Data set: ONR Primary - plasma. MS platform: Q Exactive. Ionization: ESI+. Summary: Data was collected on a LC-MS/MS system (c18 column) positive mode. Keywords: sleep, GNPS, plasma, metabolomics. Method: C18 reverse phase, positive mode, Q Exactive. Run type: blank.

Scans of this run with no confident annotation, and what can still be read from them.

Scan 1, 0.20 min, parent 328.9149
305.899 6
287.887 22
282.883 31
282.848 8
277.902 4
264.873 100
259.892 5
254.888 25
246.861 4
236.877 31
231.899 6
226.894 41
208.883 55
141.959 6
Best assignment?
Likely inorganic or metal-containing ion.

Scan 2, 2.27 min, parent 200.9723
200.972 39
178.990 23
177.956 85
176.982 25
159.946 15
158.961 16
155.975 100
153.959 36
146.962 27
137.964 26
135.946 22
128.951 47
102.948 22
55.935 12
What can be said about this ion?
Likely inorganic or metal-containing ion.

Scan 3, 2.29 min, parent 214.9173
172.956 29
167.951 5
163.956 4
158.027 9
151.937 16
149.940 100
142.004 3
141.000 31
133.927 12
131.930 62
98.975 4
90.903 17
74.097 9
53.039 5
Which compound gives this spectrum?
Likely inorganic or metal-containing ion.

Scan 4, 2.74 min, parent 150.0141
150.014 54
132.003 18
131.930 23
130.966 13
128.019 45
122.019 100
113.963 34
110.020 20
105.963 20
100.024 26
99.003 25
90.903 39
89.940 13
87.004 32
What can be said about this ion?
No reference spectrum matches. No formula scored well. Mass differences fit H2O to 132.003, CO to 122.019.

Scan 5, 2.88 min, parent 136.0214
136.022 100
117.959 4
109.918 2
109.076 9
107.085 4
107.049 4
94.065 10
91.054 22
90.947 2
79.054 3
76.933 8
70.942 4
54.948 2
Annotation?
Likely inorganic or metal-containing ion. A better scan would help confirm this.

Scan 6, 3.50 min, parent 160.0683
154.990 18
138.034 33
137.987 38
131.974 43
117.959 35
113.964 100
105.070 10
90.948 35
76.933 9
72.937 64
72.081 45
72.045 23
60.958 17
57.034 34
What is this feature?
Likely inorganic or metal-containing ion.

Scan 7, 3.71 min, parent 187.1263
187.126 43 C9H19N2S+ (precursor)
164.983 8
163.987 6
163.940 6
123.965 6
111.044 20
105.981 4
105.935 5
101.060 17
93.037 5
88.022 100 C3H6NS+ (loss of C6H13N)
84.960 10
83.086 23 C6H11+ (loss of C3H8N2S)
64.955 10
What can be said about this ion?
Tentatively 3-cyclohexyl-1,1-dimethylthiourea, CN(C)C(=S)NC1CCCCC1 (C9H18N2S, [M+H]+). The call may need more than this one scan.
Candidates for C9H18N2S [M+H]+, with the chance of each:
- 3-cyclohexyl-1,1-dimethylthiourea, CN(C)C(=S)NC1CCCCC1 (51%)
- something else (49%)

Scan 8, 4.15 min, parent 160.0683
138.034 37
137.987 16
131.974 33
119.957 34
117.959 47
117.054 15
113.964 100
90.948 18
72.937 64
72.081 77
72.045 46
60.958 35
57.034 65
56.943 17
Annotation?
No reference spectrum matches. No formula scored well.
